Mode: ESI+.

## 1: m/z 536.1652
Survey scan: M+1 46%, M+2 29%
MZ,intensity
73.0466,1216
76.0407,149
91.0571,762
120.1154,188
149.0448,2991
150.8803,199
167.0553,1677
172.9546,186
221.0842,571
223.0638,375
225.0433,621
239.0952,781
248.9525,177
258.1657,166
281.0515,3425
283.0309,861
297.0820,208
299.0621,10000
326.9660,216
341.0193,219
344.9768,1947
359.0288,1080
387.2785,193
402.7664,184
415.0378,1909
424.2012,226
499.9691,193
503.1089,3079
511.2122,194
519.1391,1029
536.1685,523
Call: Losses from the precursor: NH3 to 519.1391. Fragments with one fitting formula: 149.0448 C5H9O5+. No formula scored well. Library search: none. tR 14.9 min. CE 35.

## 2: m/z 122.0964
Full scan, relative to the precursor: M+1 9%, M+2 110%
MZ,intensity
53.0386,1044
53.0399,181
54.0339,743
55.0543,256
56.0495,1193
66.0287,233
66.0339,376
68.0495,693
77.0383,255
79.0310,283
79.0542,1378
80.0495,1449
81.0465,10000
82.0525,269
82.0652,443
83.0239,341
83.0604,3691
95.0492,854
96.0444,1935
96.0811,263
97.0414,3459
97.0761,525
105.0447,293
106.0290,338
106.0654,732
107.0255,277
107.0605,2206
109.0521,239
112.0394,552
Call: Composition C8H12N+; not identified further. A better scan would help confirm this. Some main peaks are unassigned, so the spectrum may be mixed. tR 14.9 min. CE 35.

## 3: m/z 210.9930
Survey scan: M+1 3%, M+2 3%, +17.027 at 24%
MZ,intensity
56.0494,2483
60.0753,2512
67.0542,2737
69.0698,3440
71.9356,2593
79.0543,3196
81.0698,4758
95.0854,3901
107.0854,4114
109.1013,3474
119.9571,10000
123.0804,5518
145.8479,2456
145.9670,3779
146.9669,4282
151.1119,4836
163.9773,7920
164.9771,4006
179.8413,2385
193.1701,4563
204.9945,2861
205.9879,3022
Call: Likely inorganic or metal-containing ion. A better scan would help confirm this. (p = 0.78). tR 15.0 min. CE 35.

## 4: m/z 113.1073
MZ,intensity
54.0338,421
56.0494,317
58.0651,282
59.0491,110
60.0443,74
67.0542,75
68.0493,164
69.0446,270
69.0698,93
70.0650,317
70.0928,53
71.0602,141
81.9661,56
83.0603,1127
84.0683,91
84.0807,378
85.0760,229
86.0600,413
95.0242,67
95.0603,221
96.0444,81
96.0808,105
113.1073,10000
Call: Tentatively 1,4-Diazabicyclo[2.2.2]octane, C1CN2CCN1CC2 or a related isomer (C6H12N2, [M+H]+). (p = 0.55) The spectrum may be mixed. tR 15.0 min. CE 35.
Fragment ions: m/z 113.1073 precursor; m/z 96.0808 C6H10N+; m/z 85.0760 C4H9N2+; m/z 84.0807 C5H10N+; m/z 83.0603 C4H7N2+; m/z 71.0602 C3H7N2+; m/z 70.0650 C4H8N+; m/z 69.0698 C5H9+; m/z 69.0446 C3H5N2+; m/z 68.0493 C4H6N+; m/z 67.0542 C5H7+; m/z 58.0651 C3H8N+; m/z 56.0494 C3H6N+; m/z 54.0338 C3H4N+
Chance of each structure for C6H12N2 [M+H]+: 1,4-Diazabicyclo[2.2.2]octane, C1CN2CCN1CC2 (40%); something else (60%)

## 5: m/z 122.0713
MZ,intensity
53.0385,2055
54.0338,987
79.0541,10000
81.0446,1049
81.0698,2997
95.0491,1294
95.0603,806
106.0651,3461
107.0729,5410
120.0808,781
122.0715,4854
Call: C6H8N3+; most likely C6H7N3 as [M+H]+. No structure assigned. The spectrum may be mixed. tR 15.0 min. CE 35.

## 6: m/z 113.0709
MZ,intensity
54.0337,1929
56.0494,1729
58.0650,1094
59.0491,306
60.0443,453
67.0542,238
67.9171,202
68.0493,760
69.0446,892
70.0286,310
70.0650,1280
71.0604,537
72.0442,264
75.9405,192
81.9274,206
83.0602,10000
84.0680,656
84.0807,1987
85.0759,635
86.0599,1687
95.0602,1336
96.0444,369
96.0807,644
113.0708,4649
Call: C5H9N2O+; most likely C5H8N2O as [M+H]+. No structure assigned. (p = 0.85) The spectrum may be mixed. tR 15.0 min. CE 35.
Fragment ions: m/z 113.0708 precursor; m/z 95.0602 C5H7N2+; m/z 86.0599 C4H8NO+; m/z 85.0759 C4H9N2+; m/z 83.0602 C4H7N2+; m/z 71.0604 C3H7N2+; m/z 70.0650 C4H8N+; m/z 69.0446 C3H5N2+; m/z 68.0493 C4H6N+; m/z 60.0443 C2H6NO+; m/z 58.0650 C3H8N+; m/z 56.0494 C3H6N+; m/z 54.0337 C3H4N+

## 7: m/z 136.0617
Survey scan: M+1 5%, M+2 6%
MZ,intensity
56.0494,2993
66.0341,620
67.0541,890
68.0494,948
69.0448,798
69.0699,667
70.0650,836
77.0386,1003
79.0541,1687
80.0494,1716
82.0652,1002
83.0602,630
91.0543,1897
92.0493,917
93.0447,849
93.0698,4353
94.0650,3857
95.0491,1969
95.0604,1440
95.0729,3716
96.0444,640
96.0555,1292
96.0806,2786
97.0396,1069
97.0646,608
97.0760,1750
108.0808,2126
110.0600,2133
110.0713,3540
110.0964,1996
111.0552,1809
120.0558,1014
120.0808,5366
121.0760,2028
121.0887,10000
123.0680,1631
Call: Composition C5H6N5+; not identified further. A better scan would help confirm this. Some main peaks are unassigned, so the spectrum may be mixed. tR 15.0 min. CE 35.

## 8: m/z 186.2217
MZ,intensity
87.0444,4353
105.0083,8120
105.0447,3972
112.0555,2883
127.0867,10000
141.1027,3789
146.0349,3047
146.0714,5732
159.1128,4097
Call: Tentative composition C12H28N+. Some main peaks are unassigned, so the spectrum may be mixed. tR 15.0 min. CE 35.

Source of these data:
Species: Homo sapiens
Mass spectrometer: Thermo Orbitrap Fusion Lumos Tribrid
Study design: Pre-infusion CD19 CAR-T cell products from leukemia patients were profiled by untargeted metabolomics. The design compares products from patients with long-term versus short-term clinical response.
Sample: method: HILIC positive mode; clinical group: leukemia; material: pre-infusion CD19 CAR-T cells; outcome: Long term responders; sample source: CAR-T cells
Title: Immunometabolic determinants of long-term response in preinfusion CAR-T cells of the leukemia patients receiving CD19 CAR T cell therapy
